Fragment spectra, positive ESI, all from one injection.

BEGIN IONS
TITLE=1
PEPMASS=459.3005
127.0321 98
137.0053 79
171.0113 73
183.0190 101 C8H8O3P+
185.0335 95 C8H10O3P+
235.0471 235
236.0495 140
241.1817 70
291.1086 231
297.2166 79
299.2241 101
300.2070 92
347.1765 999 C20H28O3P+ loss of C8H16
348.1792 171
349.1962 95
389.0501 82
403.2379 866 C24H36O3P+ loss of C4H8
404.2408 371
437.8293 92
439.3423 108
453.7318 73
457.3532 190
END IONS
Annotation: Likely formula C28H43O3P ([M+H]+, ion C28H44O3P+). Class: Benzene and substituted derivatives. This scan alone may not settle the call. Confidence 0.88. RT 6.0 min.
Chance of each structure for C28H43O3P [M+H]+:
bis(2,4-ditert-butylphenyl) hydrogen phosphite, CC(C)(C)c1ccc(OP(O)Oc2ccc(C(C)(C)C)cc2C(C)(C)C)c(C(C)(C)C)c1 (0.48)
bis(2,6-ditert-butylphenyl) hydrogen phosphite, CC(C)(C)c1cccc(C(C)(C)C)c1OP(O)Oc1c(C(C)(C)C)cccc1C(C)(C)C (0.03)
something else (0.49)

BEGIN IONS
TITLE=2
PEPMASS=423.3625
95.0801 98
109.0972 63
121.0981 97
123.1132 59
137.1306 50 C10H17+
175.1472 54 C13H19+
191.1790 50 C14H23+
193.1573 73 C13H21O+
203.1415 62 C14H19O+
203.1761 74
205.1592 46 C14H21O+
205.1938 73 C15H25+
217.1947 181 C16H25+
219.1709 166
231.2106 59 C17H27+ loss of C13H20O
245.1875 51 C17H25O+ loss of C13H22
245.2242 51 C18H29+ loss of C12H18O
259.2062 56 C18H27O+ loss of C12H20
327.2668 658 C23H35O+ loss of C7H12
328.2734 74
339.2677 250 C24H35O+ loss of C6H12
423.3620 999 C30H47O+ (precursor)
END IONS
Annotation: Likely formula C30H46O ([M+H]+, ion C30H47O+). Confidence 0.84. RT 6.0 min.

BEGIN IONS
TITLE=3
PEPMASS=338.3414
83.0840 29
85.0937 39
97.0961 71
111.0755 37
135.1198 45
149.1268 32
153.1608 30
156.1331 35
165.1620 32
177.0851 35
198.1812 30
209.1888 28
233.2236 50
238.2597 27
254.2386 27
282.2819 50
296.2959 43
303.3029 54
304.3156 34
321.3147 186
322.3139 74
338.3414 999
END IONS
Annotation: Ion formula C22H44NO+; adduct and structure open. RT 5.9 min.

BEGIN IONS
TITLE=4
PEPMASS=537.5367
281.2967 244 C18H37N2+
282.2796 932 C18H36NO+
283.2794 216
299.3055 529 C18H39N2O+
300.3079 126
318.7825 39
363.7936 45
489.8000 44
490.8217 41
517.1243 38
537.5338 999 C34H69N2O2+ (precursor)
END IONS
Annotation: Tentatively N-[2-(hexadecanoylamino)ethyl]hexadecanamide, CCCCCCCCCCCCCCCC(=O)NCCNC(=O)CCCCCCCCCCCCCCC or a related isomer (C34H68N2O2, [M+H]+). Confidence 0.61. RT 5.9 min.
Chance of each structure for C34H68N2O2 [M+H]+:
N-[2-(hexadecanoylamino)ethyl]hexadecanamide, CCCCCCCCCCCCCCCC(=O)NCCNC(=O)CCCCCCCCCCCCCCC (0.61)
something else (0.39)

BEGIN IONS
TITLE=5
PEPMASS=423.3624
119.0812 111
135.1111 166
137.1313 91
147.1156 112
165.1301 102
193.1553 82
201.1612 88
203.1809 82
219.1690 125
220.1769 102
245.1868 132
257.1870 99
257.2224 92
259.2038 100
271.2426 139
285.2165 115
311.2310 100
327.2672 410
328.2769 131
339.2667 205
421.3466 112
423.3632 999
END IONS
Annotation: Best ion formula, uncertain: C30H47O+. RT 6.0 min.

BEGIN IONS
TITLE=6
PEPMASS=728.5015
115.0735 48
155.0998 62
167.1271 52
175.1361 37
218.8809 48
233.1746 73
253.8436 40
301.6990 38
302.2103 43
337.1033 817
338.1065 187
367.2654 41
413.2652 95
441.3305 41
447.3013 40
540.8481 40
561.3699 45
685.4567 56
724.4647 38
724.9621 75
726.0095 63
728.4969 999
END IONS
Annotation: Ranked ion formulas (unconfirmed): C50H66NO3+ (score 0.14, explains 63%). RT 5.9 min.

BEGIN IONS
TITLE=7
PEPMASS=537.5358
281.2938 388 C18H37N2+
282.2782 868 C18H36NO+
283.2842 161
299.3054 574 C18H39N2O+
300.3066 122
471.7963 39
489.8075 71
537.5357 999 C34H69N2O2+ (precursor)
END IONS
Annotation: Tentatively N-[2-(hexadecanoylamino)ethyl]hexadecanamide, CCCCCCCCCCCCCCCC(=O)NCCNC(=O)CCCCCCCCCCCCCCC or a related isomer (C34H68N2O2, [M+H]+). Confidence 0.65. RT 6.0 min.
Chance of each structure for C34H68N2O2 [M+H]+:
N-[2-(hexadecanoylamino)ethyl]hexadecanamide, CCCCCCCCCCCCCCCC(=O)NCCNC(=O)CCCCCCCCCCCCCCC (0.65)
something else (0.35)

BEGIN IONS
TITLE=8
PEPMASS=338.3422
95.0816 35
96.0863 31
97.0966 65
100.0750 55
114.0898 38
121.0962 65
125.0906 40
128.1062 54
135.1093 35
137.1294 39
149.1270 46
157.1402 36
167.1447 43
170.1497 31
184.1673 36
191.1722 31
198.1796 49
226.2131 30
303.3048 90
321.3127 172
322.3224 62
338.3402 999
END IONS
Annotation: Likely formula C22H43NO ([M+H]+, ion C22H44NO+). RT 5.9 min.

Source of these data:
Species: Homo sapiens
Instrument: maXis
Clinical group: healthy
Material: feces
Title: DrugMetabolism
